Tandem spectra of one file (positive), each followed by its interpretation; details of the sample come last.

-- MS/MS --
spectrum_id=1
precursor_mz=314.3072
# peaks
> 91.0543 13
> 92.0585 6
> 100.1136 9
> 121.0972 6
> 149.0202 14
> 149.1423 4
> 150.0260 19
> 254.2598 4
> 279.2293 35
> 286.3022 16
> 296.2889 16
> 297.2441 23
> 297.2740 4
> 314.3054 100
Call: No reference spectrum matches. Formula: undetermined. Fragments with one fitting formula: 91.0543 C7H7+. tR 180 s.

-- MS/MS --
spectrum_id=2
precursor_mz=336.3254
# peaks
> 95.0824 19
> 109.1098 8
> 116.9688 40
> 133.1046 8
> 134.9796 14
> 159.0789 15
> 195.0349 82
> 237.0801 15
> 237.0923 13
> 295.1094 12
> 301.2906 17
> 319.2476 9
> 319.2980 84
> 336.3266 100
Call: Ion formula C22H42NO+; adduct and structure open. This ion alone may not settle the call. tR 162 s.

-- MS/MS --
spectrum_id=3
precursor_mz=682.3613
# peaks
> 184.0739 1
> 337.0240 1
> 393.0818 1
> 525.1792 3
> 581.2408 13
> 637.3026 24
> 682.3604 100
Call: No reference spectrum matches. Candidate ion formulas, none certain: C35H56NO10S+, score 0.12. tR 161 s.

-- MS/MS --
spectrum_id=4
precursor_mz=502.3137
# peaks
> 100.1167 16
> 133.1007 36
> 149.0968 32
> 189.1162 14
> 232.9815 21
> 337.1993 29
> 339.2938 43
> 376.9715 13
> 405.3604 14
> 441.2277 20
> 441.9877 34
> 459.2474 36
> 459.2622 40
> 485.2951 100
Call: Ion formula probably C29H44NO6+. The call may need more than this one scan. tR 125 s.

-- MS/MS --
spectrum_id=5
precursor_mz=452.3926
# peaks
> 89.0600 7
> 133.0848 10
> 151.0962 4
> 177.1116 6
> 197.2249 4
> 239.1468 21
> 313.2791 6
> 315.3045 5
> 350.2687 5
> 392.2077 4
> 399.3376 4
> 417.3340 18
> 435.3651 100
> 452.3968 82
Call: Ion formula probably C24H54NO6+. This scan alone may not settle the call. tR 163 s.

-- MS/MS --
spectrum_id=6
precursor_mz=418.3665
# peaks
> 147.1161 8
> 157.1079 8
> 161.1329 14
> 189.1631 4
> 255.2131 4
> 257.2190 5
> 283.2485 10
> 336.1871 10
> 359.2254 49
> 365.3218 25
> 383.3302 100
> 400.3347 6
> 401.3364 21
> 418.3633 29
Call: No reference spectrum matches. Formula: undetermined. Precursor loses H2O + NH3 to 383.3302. Fragments with one fitting formula: 161.1329 C12H17+, 157.1079 C6H13N4O+. tR 163 s.

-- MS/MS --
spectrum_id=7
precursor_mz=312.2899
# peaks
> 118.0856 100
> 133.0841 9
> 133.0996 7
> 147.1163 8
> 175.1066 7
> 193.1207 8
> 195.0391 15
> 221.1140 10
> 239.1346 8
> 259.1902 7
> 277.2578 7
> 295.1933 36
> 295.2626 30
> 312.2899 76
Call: Ion formula probably C19H38NO2+. Estimated probability 0.84. tR 144 s.
Peaks: 118.0856 C5H12NO2+ | 147.1163 C11H15+ | 295.2626 C19H35O2+ (loss of NH3) | 312.2899 C19H38NO2+ precursor
Candidates for C19H34O2 [M+NH4]+, with the chance of each: Sterculic acid, CCCCCCCCC1=C(CCCCCCCC(=O)O)C1: 0.10 | not listed: 0.90

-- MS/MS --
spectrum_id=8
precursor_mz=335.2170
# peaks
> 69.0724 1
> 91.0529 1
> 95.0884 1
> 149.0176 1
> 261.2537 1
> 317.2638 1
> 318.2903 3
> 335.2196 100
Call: Ion formula probably C18H32NaO4+. tR 134 s.

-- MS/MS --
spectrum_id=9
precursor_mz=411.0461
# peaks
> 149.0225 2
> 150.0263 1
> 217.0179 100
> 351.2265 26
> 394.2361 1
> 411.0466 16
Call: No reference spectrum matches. Candidate ion formulas, none certain: C16H15N2O9S+, score 0.09. tR 143 s.

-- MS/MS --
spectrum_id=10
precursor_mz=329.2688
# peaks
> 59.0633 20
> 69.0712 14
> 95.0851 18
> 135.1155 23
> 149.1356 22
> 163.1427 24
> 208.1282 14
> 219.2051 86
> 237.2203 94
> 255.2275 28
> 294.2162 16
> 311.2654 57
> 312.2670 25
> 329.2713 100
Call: Probably MG 16:1, C19H36O4, as [M+H]+. tR 134 s.

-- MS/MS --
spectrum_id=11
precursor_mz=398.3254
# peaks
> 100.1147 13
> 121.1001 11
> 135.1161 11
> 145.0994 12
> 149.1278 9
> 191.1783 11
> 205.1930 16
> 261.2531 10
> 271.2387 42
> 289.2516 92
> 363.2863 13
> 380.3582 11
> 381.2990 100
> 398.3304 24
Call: Tentatively the lipid MG 18:1 (C21H40O4, [M+CH3CN+H]+). This ion alone may not settle the call. Estimated probability 0.51. tR 175 s.
Peaks: 135.1161 C10H15+ | 191.1783 C14H23+ | 289.2516 C20H33O+ | 381.2990 C23H41O4+ (loss of NH3) | 398.3304 C23H44NO4+ precursor

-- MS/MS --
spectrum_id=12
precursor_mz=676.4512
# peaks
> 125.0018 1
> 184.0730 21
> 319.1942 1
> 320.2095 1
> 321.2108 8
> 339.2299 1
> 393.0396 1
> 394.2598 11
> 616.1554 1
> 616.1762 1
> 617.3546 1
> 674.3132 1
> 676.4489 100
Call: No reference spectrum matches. Candidate ion formulas, none certain: C35H67NO9P+, score 0.18. tR 148 s.

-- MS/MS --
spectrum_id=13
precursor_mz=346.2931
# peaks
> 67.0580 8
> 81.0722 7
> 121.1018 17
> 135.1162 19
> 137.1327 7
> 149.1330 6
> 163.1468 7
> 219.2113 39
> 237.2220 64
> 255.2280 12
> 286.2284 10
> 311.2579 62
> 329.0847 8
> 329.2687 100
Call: Likely formula C19H36O4 ([M+NH4]+, ion C19H40NO4+). Likely class: Glycerolipids. Estimated probability 0.98. tR 134 s.
Peaks: 121.1018 C9H13+ | 135.1162 C10H15+ | 137.1327 C10H17+ | 149.1330 C11H17+ | 219.2113 C16H27+ | 237.2220 C16H29O+ | 311.2579 C19H35O3+ (loss of H2O + NH3) | 329.2687 C19H37O4+ (loss of NH3)

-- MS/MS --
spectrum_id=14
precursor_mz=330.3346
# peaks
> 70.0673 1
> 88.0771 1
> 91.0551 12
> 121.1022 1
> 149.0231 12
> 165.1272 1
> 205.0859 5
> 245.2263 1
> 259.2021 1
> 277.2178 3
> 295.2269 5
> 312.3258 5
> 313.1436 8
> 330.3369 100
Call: Ion formula probably C20H44NO2+. tR 170 s.

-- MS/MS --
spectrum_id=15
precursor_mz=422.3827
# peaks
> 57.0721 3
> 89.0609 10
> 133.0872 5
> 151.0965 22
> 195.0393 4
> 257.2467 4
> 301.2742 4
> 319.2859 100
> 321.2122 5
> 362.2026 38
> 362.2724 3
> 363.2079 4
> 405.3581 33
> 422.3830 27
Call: Ion formula probably C23H52NO5+. The call may need more than this one scan. Estimated probability 0.58. tR 173 s.
Peaks: 151.0965 C6H15O4+ | 319.2859 C18H39O4+ | 405.3581 C23H49O5+ (loss of NH3) | 422.3830 C23H52NO5+ precursor
Candidates for C23H48O5 [M+NH4]+, with the chance of each: 2-[2-[2-(2-pentadecoxyethoxy)ethoxy]ethoxy]ethanol, CCCCCCCCCCCCCCCOCCOCCOCCOCCO: 0.26 | not listed: 0.74

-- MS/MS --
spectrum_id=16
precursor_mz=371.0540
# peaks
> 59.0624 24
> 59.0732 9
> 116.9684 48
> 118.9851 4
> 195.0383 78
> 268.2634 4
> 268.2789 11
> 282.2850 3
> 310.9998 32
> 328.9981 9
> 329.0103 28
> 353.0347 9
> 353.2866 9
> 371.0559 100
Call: Reads as metal adduct ion. This scan alone may not settle the call. Estimated probability 0.69. tR 142 s.

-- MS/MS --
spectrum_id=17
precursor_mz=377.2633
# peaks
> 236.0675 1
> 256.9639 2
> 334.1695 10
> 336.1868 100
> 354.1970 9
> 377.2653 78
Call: Ion formula probably C21H38NaO4+. This ion alone may not settle the call. Much of the strong signal is not assigned to this ion. tR 150 s.

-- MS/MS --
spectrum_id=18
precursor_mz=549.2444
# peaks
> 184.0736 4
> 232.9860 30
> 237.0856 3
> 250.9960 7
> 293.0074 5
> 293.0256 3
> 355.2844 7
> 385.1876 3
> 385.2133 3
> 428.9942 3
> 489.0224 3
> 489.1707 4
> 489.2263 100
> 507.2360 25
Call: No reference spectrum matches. Formula: undetermined. Precursor loses C2H2O to 507.2360, C2H4O2 to 489.2263. tR 140 s.

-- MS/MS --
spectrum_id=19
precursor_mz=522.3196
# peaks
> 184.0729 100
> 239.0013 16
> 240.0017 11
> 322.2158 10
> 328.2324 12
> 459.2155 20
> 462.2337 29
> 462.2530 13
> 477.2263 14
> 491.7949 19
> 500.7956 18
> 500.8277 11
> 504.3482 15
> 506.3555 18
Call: Ion formula probably C25H49NO8P+. tR 152 s.

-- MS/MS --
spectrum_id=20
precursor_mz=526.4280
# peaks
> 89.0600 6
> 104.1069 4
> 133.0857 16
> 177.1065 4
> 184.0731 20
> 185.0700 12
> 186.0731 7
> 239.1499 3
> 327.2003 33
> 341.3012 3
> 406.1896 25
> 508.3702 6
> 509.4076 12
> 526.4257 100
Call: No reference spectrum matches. Formula: undetermined. Fragments with one fitting formula: 104.1069 C5H14NO+, 89.0600 C4H9O2+. tR 145 s.

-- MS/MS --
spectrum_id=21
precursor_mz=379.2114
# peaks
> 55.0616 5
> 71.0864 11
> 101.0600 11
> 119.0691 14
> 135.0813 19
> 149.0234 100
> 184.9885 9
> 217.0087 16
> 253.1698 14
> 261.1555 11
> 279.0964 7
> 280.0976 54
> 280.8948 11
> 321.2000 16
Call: Likely formula C21H30O6 ([M+H]+, ion C21H31O6+). Likely class: Benzene and substituted derivatives. Estimated probability 0.72. tR 142 s.
Peaks: 71.0864 C5H11+ | 101.0600 C5H9O2+ | 135.0813 C9H11O+ | 149.0234 C8H5O3+
Candidates for C21H30O6 [M+H]+, with the chance of each: CCCCC(CC)COC(=O)c1ccccc1C(=O)OC1(OC)CCCO1: 0.05 | CCCCCCCCOC(=O)c1ccccc1C(=O)OCCCCC(=O)O (in silico): 0.05 | 2-[2-ethyl-6-(oxan-2-yloxy)hexoxy]carbonylbenzoic acid, CCC(CCCCOC1CCCCO1)COC(=O)c1ccccc1C(=O)O: 0.04 | not listed: 0.86

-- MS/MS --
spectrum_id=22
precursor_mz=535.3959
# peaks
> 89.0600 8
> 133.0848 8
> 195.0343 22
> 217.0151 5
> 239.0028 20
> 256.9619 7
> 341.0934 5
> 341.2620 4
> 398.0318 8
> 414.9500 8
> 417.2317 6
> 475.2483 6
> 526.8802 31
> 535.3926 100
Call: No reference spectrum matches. Formula: undetermined. Fragments with one fitting formula: 89.0600 C4H9O2+. tR 175 s.

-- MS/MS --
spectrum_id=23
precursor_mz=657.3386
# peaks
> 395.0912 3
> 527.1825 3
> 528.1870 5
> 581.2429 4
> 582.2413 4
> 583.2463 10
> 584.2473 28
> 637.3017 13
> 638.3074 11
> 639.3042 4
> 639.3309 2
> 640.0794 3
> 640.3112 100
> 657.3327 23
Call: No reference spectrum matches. Formula: undetermined. tR 163 s.

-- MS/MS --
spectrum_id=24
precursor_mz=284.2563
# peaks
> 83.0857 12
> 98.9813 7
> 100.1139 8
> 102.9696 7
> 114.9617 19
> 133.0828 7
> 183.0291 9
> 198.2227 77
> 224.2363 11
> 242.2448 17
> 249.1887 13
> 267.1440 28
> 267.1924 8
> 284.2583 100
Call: Ion formula probably C17H34NO2+. tR 159 s.

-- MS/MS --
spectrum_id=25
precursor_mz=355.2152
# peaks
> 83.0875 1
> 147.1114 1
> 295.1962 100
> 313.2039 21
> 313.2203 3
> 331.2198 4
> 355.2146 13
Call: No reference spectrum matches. Candidate ion formulas, none certain: C17H31N4O2S+, score 0.21. Precursor loses C2H4O2 to 295.1962. tR 139 s.

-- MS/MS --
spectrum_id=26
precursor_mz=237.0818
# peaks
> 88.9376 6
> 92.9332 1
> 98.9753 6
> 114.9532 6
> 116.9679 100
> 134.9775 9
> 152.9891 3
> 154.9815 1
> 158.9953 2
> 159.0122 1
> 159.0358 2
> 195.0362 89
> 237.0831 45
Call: Reads as calcium adduct ion (CaC8H21O3S+). Estimated probability 0.93. tR 123 s.

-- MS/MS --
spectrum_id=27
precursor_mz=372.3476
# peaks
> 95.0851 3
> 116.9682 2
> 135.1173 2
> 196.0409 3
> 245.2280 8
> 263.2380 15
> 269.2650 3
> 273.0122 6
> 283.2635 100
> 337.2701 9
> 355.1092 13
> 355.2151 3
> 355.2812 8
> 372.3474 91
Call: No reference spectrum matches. Candidate ion formulas, none certain: C22H46NO3+, score 0.10. tR 142 s.

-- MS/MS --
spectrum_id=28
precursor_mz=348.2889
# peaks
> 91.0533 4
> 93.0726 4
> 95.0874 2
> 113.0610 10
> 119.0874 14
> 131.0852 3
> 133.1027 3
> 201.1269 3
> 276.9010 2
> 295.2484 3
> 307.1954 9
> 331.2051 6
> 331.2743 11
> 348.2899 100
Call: Ion formula probably C22H38NO2+. tR 126 s.

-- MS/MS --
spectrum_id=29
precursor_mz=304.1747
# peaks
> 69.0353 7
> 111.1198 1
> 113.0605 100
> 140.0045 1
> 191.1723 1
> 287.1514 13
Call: [M+NH4]+ of C14H22O6; a weak lead is C=C(C)C(=O)OCCOCCOCCOC(=O)C(=C)C or something close to it. Likely class: Carboxylic acids and derivatives. Estimated probability 0.52. tR 162 s.
Peaks: 113.0605 C6H9O2+
Candidates for C14H22O6 [M+NH4]+, with the chance of each: C=C(C)C(=O)OCCOCCOCCOC(=O)C(=C)C: 0.47 | not listed: 0.53

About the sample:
Sample origin: Homo sapiens
Strain: Huh-7
Material: cultured liver cells
Method: positive mode QTOF
Project: Metabolomics Workbench ST000665 - GNPS - Nonalcoholic fatty liver disease (NAFLD) Studies
